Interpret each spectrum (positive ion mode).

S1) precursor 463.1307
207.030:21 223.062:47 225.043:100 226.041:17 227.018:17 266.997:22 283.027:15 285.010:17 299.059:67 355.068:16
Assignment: Best ion formula, uncertain: C23H22F3N2O3S+. Observed at 357 s.
Peak formulas, by exact mass: m/z 227.018 C10H8FO3S+

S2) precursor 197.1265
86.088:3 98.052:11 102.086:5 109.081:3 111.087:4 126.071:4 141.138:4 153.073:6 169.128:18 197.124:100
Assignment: No annotation. Observed at 197 s.

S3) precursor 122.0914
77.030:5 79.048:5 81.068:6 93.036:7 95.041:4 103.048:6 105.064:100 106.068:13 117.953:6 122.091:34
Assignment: Best ion formula, uncertain: C3H12N3O2+. This scan alone may not settle the call. Observed at 446 s.

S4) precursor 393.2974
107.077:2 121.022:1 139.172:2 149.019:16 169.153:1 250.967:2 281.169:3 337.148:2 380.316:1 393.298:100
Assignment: Best ion formula, uncertain: C22H42NaO4+. This scan alone may not settle the call. Observed at 455 s.

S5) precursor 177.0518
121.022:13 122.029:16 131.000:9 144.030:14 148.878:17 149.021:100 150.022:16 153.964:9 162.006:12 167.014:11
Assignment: Best ion formula, uncertain: C8H10NaO3+. This spectrum alone may not be enough to confirm it. Observed at 213 s.
Peak formulas, by exact mass: m/z 149.021 C6H6NaO3+ loss of C2H4

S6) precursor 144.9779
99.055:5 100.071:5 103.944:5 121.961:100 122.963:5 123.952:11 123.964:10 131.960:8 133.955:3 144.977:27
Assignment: Likely inorganic or metal-containing ion. Observed at 529 s.

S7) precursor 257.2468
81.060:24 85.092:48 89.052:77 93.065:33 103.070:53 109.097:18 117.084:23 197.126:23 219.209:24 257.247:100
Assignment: Best ion formula, uncertain: C16H33O2+. Some main peaks are unassigned, so the spectrum may be mixed. Observed at 403 s.

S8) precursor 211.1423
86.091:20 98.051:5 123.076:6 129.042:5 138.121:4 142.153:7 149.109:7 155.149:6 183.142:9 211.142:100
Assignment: Composition C11H19N2O2+; not identified further. This scan alone may not settle the call. Observed at 482 s.

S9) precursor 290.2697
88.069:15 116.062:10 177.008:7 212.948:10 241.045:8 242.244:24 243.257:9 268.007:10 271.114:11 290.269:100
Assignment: Best ion formula, uncertain: C16H36NO3+. This scan alone may not settle the call. Observed at 207 s.

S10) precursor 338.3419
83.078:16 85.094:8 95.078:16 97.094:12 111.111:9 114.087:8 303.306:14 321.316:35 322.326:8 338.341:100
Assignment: A weak lead: FA 22:1 amide, C22H43NO, [M+H]+. Observed at 466 s.

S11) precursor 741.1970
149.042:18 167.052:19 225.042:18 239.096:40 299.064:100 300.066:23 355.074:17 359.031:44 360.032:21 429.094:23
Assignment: Likely siloxane background ion. Observed at 505 s.

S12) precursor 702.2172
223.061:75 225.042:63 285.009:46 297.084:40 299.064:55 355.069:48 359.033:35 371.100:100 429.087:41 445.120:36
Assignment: Likely siloxane background ion. This scan alone may not settle the call. Observed at 476 s.

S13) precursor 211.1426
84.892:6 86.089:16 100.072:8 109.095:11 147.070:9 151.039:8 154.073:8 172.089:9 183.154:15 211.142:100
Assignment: Best ion formula, uncertain: C11H19N2O2+. This scan alone may not settle the call. Observed at 450 s.

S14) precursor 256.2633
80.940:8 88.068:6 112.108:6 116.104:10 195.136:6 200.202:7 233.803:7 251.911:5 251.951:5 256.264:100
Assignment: Best ion formula, uncertain: C16H34NO+. This scan alone may not settle the call. Observed at 368 s.

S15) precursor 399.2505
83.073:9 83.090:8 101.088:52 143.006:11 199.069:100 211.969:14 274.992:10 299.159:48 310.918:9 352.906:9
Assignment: Best ion formula, uncertain: C18H40O7P+. Observed at 295 s.

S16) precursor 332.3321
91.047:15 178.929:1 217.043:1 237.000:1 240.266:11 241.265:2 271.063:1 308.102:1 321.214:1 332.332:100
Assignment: Best ion formula, uncertain: C23H42N+. Observed at 295 s.

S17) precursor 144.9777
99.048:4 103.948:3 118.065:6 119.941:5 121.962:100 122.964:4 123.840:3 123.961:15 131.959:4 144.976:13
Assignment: Likely inorganic or metal-containing ion. Observed at 498 s.

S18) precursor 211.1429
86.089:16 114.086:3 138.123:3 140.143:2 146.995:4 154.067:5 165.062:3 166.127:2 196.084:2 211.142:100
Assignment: Best ion formula, uncertain: C11H19N2O2+. This scan alone may not settle the call. Observed at 215 s.

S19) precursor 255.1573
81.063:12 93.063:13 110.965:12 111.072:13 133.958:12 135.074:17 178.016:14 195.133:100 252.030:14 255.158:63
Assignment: Best ion formula, uncertain: C12H24NaO4+. Some main peaks are unassigned, so the spectrum may be mixed. Observed at 203 s.

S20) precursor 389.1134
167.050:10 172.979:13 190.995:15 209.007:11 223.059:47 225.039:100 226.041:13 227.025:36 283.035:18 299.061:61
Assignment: Best ion formula, uncertain: C20H16F3N2O3+. This scan alone may not settle the call. Observed at 307 s.
Peak formulas, by exact mass: m/z 283.035 C17H6F3O+ loss of C3H10N2O2 | m/z 223.059 C9H10F3O3+ loss of C11H6N2 | m/z 190.995 C7H2F3O3+ loss of C13H14N2

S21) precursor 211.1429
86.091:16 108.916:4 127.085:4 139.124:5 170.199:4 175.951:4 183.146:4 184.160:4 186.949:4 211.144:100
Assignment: Composition C11H19N2O2+; not identified further. This scan alone may not settle the call. Observed at 330 s.

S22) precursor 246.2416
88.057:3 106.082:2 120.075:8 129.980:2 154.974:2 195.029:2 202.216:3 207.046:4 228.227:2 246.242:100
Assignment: Composition C14H32NO2+; not identified further. This scan alone may not settle the call. Observed at 182 s.

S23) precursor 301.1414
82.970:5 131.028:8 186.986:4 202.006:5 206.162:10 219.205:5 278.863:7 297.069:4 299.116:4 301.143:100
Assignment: Best ion formula, uncertain: C16H22NaO4+. This scan alone may not settle the call. Observed at 306 s.

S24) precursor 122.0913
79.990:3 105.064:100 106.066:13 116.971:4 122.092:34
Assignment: Best ion formula, uncertain: C3H12N3O2+. This scan alone may not settle the call. Observed at 415 s.
Peak formulas, by exact mass: m/z 122.092 C3H12N3O2+ precursor | m/z 105.064 C3H9N2O2+ loss of NH3

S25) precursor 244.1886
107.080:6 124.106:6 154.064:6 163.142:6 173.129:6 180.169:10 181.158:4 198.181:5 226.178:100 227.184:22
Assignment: Ion C13H26NO3+, likely [M+H]+ of C13H25NO3; structure open. This scan alone may not settle the call. Observed at 188 s.
Peak formulas, by exact mass: m/z 226.178 C13H24NO2+ loss of H2O

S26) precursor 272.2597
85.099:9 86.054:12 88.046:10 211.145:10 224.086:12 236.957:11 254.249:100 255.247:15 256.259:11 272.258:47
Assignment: Best ion formula, uncertain: C16H34NO2+. Observed at 209 s.

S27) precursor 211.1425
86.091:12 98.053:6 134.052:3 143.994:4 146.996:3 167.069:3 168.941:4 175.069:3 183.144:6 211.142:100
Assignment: Composition C11H19N2O2+; not identified further. This scan alone may not settle the call. Observed at 244 s.

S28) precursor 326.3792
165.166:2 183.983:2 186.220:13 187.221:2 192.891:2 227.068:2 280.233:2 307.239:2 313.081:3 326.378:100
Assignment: Tentatively Didecyl-dimethylammonium, CCCCCCCCCC[N+](C)(C)CCCCCCCCCC or a related isomer (C22H48N, [M]+). Observed at 312 s.

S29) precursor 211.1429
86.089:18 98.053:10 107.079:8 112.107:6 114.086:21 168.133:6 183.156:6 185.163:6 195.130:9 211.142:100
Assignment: Best ion formula, uncertain: C11H19N2O2+. This scan alone may not settle the call. Observed at 514 s.

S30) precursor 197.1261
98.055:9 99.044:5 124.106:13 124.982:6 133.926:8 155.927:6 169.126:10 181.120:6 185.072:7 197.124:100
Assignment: Best ion formula, uncertain: C8H18N2NaO2+. This scan alone may not settle the call. Observed at 358 s.

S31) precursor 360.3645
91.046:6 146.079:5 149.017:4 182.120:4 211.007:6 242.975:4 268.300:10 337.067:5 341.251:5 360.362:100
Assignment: Best ion formula, uncertain: C25H46N+. This scan alone may not settle the call. Observed at 331 s.

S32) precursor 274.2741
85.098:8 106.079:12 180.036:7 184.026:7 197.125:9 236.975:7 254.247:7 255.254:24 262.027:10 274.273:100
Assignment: Best ion formula, uncertain: C16H36NO2+. Observed at 210 s.

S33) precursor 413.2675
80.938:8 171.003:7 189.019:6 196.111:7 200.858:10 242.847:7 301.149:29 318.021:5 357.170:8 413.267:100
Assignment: Best ion formula, uncertain: C24H38NaO4+. Observed at 457 s.

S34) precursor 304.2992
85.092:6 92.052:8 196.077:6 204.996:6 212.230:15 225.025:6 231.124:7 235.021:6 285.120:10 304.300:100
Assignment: Composition C21H38N+; not identified further. This scan alone may not settle the call. Observed at 258 s.

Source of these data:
Acquired on: maXis
Run type: blank
Method: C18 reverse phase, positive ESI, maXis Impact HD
Study: HMP cultures full set
